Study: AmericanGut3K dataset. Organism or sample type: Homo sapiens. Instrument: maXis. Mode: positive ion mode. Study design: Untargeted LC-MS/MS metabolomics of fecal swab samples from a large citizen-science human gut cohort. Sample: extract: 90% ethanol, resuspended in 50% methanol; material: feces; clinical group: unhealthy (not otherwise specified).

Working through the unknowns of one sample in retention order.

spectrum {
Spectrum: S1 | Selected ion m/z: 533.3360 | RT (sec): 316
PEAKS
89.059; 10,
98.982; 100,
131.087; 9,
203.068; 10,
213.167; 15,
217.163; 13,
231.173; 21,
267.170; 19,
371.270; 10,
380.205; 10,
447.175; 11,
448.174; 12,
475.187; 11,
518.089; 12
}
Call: Best ion formula, uncertain: C24H55O8P2+. This scan alone may not settle the call. Much of the strong signal is not assigned to this ion.

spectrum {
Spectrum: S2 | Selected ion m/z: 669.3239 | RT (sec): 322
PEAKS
133.101; 9 [C10H13+],
163.143; 11,
279.089; 9,
296.174; 9,
301.675; 10,
303.131; 11,
335.173; 24,
343.108; 9,
357.148; 100,
359.148; 15 [C20H23O6+],
369.230; 9,
493.325; 12 [C30H46NaO4+],
597.148; 10,
653.292; 10 [C34H46NaO11+ loss of CH4]
}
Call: Best ion formula, uncertain: C35H50NaO11+. Another ion of the same compound would help confirm this. Estimated probability 0.70.

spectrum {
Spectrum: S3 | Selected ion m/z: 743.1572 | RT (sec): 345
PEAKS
121.061; 9,
149.025; 23,
150.024; 9,
175.112; 10 [C12H15O+],
193.048; 100 [C10H9O4+],
194.051; 23,
385.089; 41 [C20H17O8+],
386.091; 25 [C27H14O3+•],
529.755; 9,
577.135; 30 [C30H25O12+],
578.145; 9,
649.453; 24,
725.150; 13 [C38H29O15+ loss of H2O],
741.374; 20
}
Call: Best ion formula, uncertain: C38H31O16+. This scan alone may not settle the call. Estimated probability 0.81.
Chance of each structure for C38H30O16 [M+H]+: 0.27 O=C(O)c1ccc(C(=O)OCCOC(=O)c2ccc(C(=O)OCCOC(=O)c3ccc(C(=O)OCCOC(=O)c4ccc(C(=O)O)cc4)cc3)cc2)cc1 | 0.73 other

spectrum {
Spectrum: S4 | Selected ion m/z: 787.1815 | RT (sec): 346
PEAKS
149.023; 36 [C8H5O3+],
193.050; 100 [C10H9O4+],
237.074; 57,
309.210; 11,
359.073; 11,
385.099; 12,
577.138; 28,
578.163; 13,
621.167; 13,
622.168; 15 [C32H30O13+•],
769.179; 50 [C40H33O16+ loss of H2O],
770.177; 11,
783.452; 11,
784.361; 9
}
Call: Best ion formula, uncertain: C40H35O17+. This scan alone may not settle the call. Estimated probability 0.80.
Chance of each structure for C40H34O17 [M+H]+: 0.27 O=C(O)c1ccc(C(=O)OCCOC(=O)c2ccc(C(=O)OCCOC(=O)c3ccc(C(=O)OCCOC(=O)c4ccc(C(=O)OCCO)cc4)cc3)cc2)cc1 | 0.73 other

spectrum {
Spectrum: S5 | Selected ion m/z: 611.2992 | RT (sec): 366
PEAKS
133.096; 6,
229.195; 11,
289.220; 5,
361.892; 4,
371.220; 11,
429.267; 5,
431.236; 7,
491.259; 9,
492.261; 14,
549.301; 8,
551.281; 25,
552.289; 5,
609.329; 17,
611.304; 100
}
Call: Best ion formula, uncertain: C29H48NaO12+. This scan alone may not settle the call.

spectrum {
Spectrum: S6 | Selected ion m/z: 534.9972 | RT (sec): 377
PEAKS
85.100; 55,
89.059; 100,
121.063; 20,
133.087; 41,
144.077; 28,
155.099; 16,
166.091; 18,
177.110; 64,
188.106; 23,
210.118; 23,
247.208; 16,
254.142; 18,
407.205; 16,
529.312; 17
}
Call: By mass alone: 133.087 C6H13O3+, 89.059 C4H9O2+.

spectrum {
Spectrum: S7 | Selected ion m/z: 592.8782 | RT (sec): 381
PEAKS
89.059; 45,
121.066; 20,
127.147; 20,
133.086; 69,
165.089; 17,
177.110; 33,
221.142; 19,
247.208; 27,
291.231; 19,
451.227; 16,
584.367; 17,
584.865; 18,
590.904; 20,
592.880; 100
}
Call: By mass alone: 127.147 C9H19+, 89.059 C4H9O2+.

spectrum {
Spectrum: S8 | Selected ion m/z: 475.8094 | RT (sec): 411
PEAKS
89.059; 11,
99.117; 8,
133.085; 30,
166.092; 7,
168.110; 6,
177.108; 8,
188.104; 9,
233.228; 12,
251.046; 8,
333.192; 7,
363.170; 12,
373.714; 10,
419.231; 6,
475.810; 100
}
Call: By mass alone: 99.117 C7H15+, 89.059 C4H9O2+.
